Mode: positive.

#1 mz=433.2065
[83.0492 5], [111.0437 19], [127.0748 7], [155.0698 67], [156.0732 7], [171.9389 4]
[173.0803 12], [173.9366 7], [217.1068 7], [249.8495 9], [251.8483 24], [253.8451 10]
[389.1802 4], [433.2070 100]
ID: Tentatively 1,4,7,14,17,20-hexaoxacyclohexacosane-8,13,21,26-tetrone, O=C1CCCCC(=O)OCCOCCOC(=O)CCCCC(=O)OCCOCCO1 (C20H32O10, [M+H]+). Likely class: Carboxylic acids and derivatives. RT = 7.0 min.
Chance of each structure for C20H32O10 [M+H]+: 0.62 1,4,7,14,17,20-hexaoxacyclohexacosane-8,13,21,26-tetrone, O=C1CCCCC(=O)OCCOCCOC(=O)CCCCC(=O)OCCOCCO1; 0.38 not listed
Peaks: m/z 83.0492 C5H7O+; m/z 111.0437 C6H7O2+; m/z 127.0748 C7H11O2+; m/z 155.0698 C8H11O3+; m/z 173.0803 C8H13O4+; m/z 217.1068 C10H17O5+; m/z 389.1802 C18H29O9+ loss of C2H4O; m/z 433.2070 C20H33O10+ precursor

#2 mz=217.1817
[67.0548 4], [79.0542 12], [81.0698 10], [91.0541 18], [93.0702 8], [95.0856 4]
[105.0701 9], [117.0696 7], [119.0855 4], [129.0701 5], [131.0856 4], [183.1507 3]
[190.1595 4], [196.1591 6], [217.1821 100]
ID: No formula scored well. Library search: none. RT = 7.5 min

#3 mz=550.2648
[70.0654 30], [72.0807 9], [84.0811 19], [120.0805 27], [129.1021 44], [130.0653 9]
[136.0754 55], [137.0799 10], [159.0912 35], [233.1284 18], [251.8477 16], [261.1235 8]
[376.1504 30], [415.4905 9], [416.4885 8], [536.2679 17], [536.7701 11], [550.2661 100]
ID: By mass alone: 159.0912 C10H11N2+, 130.0653 C9H8N+, 120.0805 C8H10N+, 84.0811 C5H10N+, 72.0807 C4H10N+, 70.0654 C4H8N+. Commonly read as 159.0912 (tryptophan immonium), 130.0653 (indole methylene), 120.0805 (phenylalanine immonium), though other structures fit. No formula scored well. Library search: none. RT = 6.7 min

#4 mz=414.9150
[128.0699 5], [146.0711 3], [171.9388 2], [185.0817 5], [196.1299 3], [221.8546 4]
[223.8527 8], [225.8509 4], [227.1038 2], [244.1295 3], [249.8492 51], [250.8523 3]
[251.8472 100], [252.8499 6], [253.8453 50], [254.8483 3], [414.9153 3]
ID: Likely inorganic or metal-containing ion. RT = 6.6 min

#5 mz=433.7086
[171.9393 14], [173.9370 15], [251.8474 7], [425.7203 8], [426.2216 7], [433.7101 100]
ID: Likely inorganic or metal-containing ion. RT = 7.5 min

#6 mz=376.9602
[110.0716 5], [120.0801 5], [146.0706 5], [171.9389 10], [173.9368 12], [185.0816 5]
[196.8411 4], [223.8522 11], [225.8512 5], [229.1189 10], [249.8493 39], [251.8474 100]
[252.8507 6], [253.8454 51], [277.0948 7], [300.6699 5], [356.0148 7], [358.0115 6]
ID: Likely inorganic or metal-containing ion. RT = 6.5 min

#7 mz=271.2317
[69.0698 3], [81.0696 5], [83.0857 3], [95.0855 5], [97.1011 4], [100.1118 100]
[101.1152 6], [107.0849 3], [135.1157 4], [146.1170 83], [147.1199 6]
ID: No formula scored well. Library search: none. RT = 8.0 min

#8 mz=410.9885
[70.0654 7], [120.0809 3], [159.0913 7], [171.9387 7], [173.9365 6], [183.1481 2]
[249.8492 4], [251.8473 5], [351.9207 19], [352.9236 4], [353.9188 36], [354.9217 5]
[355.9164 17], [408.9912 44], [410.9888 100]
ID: Likely inorganic or metal-containing ion. RT = 7.7 min

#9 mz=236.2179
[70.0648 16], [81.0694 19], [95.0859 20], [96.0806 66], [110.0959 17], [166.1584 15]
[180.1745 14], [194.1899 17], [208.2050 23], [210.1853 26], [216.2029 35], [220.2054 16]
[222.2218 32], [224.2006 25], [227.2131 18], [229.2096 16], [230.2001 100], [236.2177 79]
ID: No formula scored well. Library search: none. RT = 6.4 min

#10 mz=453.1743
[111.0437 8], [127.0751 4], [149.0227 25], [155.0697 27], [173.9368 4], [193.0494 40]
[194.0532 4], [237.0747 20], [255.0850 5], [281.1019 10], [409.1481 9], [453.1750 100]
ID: Tentatively O=C1CCCCC(=O)OCCOCCOC(=O)c2cccc(c2)C(=O)OCCOCCO1 or a related isomer (C22H28O10, [M+H]+). Likely class: Carboxylic acids and derivatives. RT = 7.6 min.
Chance of each structure for C22H28O10 [M+H]+: 0.30 O=C1CCCCC(=O)OCCOCCOC(=O)c2ccccc2C(=O)OCCOCCO1; 0.23 O=C1CCCCC(=O)OCCOCCOC(=O)c2cccc(c2)C(=O)OCCOCCO1; 0.03 O=C1CCCCC(=O)OCCOCCOC(=O)c2ccc(cc2)C(=O)OCCOCCO1 (in silico); 0.44 not listed
Peaks: m/z 111.0437 C6H7O2+; m/z 127.0751 C7H11O2+; m/z 149.0227 C8H5O3+; m/z 155.0697 C8H11O3+; m/z 193.0494 C10H9O4+; m/z 237.0747 C12H13O5+; m/z 255.0850 C12H15O6+ loss of C10H14O4; m/z 281.1019 C14H17O6+ loss of C8H12O4; m/z 409.1481 C20H25O9+ loss of C2H4O; m/z 453.1750 C22H29O10+ precursor

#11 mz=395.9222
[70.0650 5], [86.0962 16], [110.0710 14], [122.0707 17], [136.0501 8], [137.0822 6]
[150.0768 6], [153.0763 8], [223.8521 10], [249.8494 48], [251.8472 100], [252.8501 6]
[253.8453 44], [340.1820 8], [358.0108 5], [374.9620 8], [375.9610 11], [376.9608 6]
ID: Likely inorganic or metal-containing ion. RT = 6.4 min

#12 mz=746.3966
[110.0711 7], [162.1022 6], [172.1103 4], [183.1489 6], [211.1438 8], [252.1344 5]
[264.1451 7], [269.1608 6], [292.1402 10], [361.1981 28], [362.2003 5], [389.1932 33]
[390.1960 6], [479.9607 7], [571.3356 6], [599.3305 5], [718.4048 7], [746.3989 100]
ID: Tentatively CC(C)CC1NC(=O)C2CCCN2C(=O)C(Cc2cnc[nH]2)NC(=O)CNC(=O)C2CCCN2C(=O)C2CCCN2C(=O)C(Cc2ccccc2)NC1=O or a related isomer (C38H51N9O7, [M+H]+). RT = 6.5 min.
Chance of each structure for C38H51N9O7 [M+H]+: 0.36 CC(C)CC1NC(=O)C2CCCN2C(=O)C(Cc2cnc[nH]2)NC(=O)CNC(=O)C2CCCN2C(=O)C2CCCN2C(=O)C(Cc2ccccc2)NC1=O; 0.05 CCC(C)C1NC(=O)C2CCCN2C(=O)C(Cc2c[nH]cn2)NC(=O)CNC(=O)C2CCCN2C(=O)C2CCCN2C(=O)C(Cc2ccccc2)NC1=O (in silico); 0.59 not listed
Peaks: m/z 110.0711 C5H8N3+; m/z 162.1022 C9H12N3+; m/z 183.1489 C10H19N2O+; m/z 211.1438 C11H19N2O2+; m/z 252.1344 C12H18N3O3+; m/z 718.4048 C37H52N9O6+ loss of CO; m/z 746.3989 C38H52N9O7+ precursor

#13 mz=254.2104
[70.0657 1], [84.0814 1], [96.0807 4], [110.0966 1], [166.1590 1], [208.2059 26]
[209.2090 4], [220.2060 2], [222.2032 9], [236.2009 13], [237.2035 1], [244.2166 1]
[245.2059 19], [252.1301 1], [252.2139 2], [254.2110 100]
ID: Ion formula probably C15H28NO2+. A better scan would help confirm this. RT = 6.5 min.
Peaks: m/z 70.0657 C4H8N+ loss of C11H20O2; m/z 84.0814 C5H10N+ loss of C10H18O2; m/z 96.0807 C6H10N+ loss of C9H18O2; m/z 110.0966 C7H12N+ loss of C8H16O2; m/z 166.1590 C11H20N+ loss of C4H8O2; m/z 208.2059 C14H26N+ loss of CH2O2; m/z 236.2009 C15H26NO+ loss of H2O; m/z 254.2110 C15H28NO2+ precursor

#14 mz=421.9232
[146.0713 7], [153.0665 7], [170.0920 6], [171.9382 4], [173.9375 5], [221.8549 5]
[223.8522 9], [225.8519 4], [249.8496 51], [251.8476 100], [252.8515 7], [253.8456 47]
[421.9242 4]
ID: Likely inorganic or metal-containing ion. RT = 6.4 min

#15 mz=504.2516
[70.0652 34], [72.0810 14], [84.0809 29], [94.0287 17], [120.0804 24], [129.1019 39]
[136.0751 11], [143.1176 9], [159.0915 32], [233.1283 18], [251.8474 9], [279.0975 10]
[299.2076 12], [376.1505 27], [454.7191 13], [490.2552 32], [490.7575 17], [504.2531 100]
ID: By mass alone: 120.0804 C8H10N+, 84.0809 C5H10N+, 72.0810 C4H10N+, 70.0652 C4H8N+. Commonly read as 120.0804 (phenylalanine immonium), 84.0809 (lysine or pipecolate immonium), 70.0652 (proline immonium), though other structures fit. No formula scored well. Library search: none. RT = 6.7 min

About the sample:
Organism or sample type: Stylissa (sponge)
Preparation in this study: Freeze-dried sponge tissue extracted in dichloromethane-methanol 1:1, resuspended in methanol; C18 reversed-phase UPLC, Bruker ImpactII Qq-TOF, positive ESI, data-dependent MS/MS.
Study design: Marine sponges of many genera from several tropical locations were profiled by LC-MS/MS to study bromotyrosine alkaloids and their link to the microbiome. The design is observational, comparing sponge genera, with technical replicate injections per specimen.
This injection: method: C18 reversed phase, positive ESI, Bruker ImpactII Qq-TOF; extract: dichloromethane-methanol (1:1); setting: Guam; material: frozen sponge tissue
Data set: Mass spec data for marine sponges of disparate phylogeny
Tags: Marine sponge, Natural products
MassIVE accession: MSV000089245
